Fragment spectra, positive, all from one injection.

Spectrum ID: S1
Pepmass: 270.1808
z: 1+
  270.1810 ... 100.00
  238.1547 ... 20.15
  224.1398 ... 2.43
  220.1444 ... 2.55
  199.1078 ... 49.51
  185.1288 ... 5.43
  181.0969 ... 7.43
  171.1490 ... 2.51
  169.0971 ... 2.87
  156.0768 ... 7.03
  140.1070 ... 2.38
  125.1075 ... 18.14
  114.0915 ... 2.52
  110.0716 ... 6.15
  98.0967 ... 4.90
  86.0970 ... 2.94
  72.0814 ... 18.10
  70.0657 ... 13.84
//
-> Losses from the precursor: CH4O to 238.1547. Likely formula C13H23N3O3 ([M+H]+, ion C13H24N3O3+). Elutes at 4.5 min.

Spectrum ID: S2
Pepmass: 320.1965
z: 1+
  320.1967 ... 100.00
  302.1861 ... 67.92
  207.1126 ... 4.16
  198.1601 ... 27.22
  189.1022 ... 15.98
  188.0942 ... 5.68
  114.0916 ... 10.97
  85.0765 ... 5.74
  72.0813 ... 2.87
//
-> Losses from the precursor: H2O to 302.1861. Best ion formula, uncertain: C17H26N3O3+. Elutes at 4.4 min.

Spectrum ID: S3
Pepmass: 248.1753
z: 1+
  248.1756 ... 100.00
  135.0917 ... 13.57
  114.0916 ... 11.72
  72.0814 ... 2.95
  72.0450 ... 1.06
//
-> Best ion formula, uncertain: C14H22N3O+. Elutes at 4.5 min.

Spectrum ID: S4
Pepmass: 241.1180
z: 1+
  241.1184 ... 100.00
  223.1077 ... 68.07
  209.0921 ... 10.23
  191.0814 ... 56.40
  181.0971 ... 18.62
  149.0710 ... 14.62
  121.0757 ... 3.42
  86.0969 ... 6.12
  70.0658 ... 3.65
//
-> Losses from the precursor: H2O to 223.1077, CH4O to 209.0921, C2H4O2 to 181.0971. Likely formula C11H16N2O4 ([M+H]+, ion C11H17N2O4+). Elutes at 4.4 min.

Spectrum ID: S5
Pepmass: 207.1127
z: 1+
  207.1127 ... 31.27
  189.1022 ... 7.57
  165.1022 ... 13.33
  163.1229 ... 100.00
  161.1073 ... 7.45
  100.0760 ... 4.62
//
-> Losses from the precursor: C2H2O to 165.1022, CO2 to 163.1229. Likely formula C11H14N2O2 ([M+H]+, ion C11H15N2O2+). Elutes at 4.5 min.

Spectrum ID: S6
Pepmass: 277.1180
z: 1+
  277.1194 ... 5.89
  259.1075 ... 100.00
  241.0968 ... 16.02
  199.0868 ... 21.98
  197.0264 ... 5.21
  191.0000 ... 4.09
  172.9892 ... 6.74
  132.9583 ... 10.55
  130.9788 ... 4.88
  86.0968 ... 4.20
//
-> Losses from the precursor: H2O to 259.1075, 2 H2O to 241.0968. Fragment formulas: 259.1075 C14H15N2O3+, 199.0868 C12H11N2O+, 86.0968 C5H12N+. Likely formula C14H16N2O4 ([M+H]+, ion C14H17N2O4+). Elutes at 4.5 min.
Candidates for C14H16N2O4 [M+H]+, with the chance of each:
- Gluco-phenylimidazole, OCC1C(O)C(O)C(O)c2nc(-c3ccccc3)cn21: 20%
- not listed: 80%

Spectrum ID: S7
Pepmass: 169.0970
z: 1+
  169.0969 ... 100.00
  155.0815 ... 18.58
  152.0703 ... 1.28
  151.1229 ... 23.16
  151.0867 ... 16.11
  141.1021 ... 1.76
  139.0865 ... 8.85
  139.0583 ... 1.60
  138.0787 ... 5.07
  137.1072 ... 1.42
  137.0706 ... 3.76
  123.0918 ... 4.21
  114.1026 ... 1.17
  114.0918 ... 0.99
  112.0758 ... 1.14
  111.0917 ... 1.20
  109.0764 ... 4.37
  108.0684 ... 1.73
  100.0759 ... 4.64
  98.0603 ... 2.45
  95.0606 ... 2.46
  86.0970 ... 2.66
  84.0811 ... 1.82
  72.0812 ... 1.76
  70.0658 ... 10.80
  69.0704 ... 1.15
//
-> Losses from the precursor: H2O to 151.0867, CH2O to 139.0865, CH2O2 to 123.0918, C2H4O2 to 109.0764. Likely formula C8H12N2O2 ([M+H]+, ion C8H13N2O2+). Elutes at 4.5 min.
Candidates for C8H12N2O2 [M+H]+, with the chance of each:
- 2-[5-(2-hydroxyethyl)pyrazin-2-yl]ethanol, OCCc1cnc(CCO)cn1: 7%
- Cyclo(-Ala-Pro), CC1N=C(O)C2CCCN2C1=O: 4%
- not listed: 89%

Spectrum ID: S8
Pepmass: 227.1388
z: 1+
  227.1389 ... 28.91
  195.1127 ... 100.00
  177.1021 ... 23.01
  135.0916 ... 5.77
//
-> Losses from the precursor: CH4O to 195.1127. Assigned ions: 195.1127 C10H15N2O2+, 177.1021 C10H13N2O+, 135.0916 C8H11N2+. Likely formula C11H18N2O3 ([M+H]+, ion C11H19N2O3+). Elutes at 4.4 min.

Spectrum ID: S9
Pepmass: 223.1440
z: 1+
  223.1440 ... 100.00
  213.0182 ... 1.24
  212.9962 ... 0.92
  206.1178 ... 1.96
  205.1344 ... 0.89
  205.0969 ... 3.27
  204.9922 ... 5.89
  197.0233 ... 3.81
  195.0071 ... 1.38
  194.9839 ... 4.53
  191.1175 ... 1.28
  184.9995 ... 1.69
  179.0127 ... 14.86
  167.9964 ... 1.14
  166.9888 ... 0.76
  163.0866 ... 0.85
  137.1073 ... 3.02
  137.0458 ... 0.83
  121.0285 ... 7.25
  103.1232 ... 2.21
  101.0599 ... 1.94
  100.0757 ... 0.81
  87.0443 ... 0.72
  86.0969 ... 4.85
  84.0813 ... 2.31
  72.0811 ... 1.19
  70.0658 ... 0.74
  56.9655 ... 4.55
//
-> Losses from the precursor: NH3 to 206.1178. Best ion formula, uncertain: C12H19N2O2+. Elutes at 4.4 min.

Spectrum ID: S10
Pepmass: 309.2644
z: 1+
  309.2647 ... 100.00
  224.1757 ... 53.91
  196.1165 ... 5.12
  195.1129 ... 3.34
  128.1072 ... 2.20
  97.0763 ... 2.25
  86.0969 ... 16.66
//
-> Low-mass fragments fit 86.0969 C5H12N+. Often a marker: 86.0969 (leucine or isoleucine immonium); isomers are possible. Tentative formulas, best first: C17H33N4O+, score 0.79. If right, neutral C17H32N4O, [M+H]+. Elutes at 4.4 min.

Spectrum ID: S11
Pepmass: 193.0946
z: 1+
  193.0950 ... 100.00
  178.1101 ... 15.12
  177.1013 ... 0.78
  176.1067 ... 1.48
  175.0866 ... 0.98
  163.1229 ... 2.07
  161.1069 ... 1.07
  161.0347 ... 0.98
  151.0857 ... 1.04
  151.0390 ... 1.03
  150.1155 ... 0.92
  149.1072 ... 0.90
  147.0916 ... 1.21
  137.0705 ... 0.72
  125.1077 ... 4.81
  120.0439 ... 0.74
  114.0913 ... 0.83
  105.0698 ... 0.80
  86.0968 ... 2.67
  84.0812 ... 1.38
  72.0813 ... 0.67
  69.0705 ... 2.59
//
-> Ion formula C8H14N2NaO2+; adduct and structure open. This ion alone may not settle the call. Elutes at 4.4 min.

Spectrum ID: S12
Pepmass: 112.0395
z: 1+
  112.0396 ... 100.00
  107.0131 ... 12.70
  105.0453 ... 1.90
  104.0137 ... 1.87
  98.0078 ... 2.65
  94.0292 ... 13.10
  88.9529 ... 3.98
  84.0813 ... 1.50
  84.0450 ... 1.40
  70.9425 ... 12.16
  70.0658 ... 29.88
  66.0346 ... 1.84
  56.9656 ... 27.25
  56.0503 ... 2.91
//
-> Losses from the precursor: H2O to 94.0292. Low-mass fragments fit 94.0292 C5H4NO+. Elutes at 4.4 min.

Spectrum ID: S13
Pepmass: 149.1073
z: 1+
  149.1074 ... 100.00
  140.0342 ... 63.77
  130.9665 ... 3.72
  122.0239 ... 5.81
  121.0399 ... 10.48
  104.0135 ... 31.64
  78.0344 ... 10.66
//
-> Ion formula C9H13N2+; adduct and structure open. This ion alone may not settle the call. Elutes at 4.4 min.

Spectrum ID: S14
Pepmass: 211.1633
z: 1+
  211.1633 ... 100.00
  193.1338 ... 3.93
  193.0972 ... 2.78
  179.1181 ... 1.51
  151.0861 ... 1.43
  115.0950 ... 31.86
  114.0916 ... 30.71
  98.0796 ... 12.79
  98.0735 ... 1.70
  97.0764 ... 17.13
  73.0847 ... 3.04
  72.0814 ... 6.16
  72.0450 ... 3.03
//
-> No confident match or formula. Elutes at 4.4 min.

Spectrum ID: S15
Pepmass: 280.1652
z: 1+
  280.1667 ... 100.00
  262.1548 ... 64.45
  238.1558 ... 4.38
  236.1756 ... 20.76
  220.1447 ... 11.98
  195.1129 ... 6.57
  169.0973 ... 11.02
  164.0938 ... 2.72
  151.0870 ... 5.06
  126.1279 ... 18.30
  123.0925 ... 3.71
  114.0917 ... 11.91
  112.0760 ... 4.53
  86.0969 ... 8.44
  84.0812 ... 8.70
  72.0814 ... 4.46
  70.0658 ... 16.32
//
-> Losses from the precursor: H2O to 262.1548, CO2 to 236.1756, C2H4O2 to 220.1447. Fragment formulas: 236.1756 C13H22N3O+, 220.1447 C12H18N3O+, 126.1279 C8H16N+, 70.0658 C4H8N+. Likely formula C14H21N3O3 ([M+H]+, ion C14H22N3O3+). Elutes at 4.4 min.

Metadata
Organism or sample type: Caenorhabditis elegans
MS platform: Q Exactive HF
Study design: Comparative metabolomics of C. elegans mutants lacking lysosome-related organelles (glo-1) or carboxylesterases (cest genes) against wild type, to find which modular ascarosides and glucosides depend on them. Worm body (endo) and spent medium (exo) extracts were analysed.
Sample metadata: material: spent medium (exo-metabolome); genotype: wild type (N2); method: MS2 acquisition: top5
Study: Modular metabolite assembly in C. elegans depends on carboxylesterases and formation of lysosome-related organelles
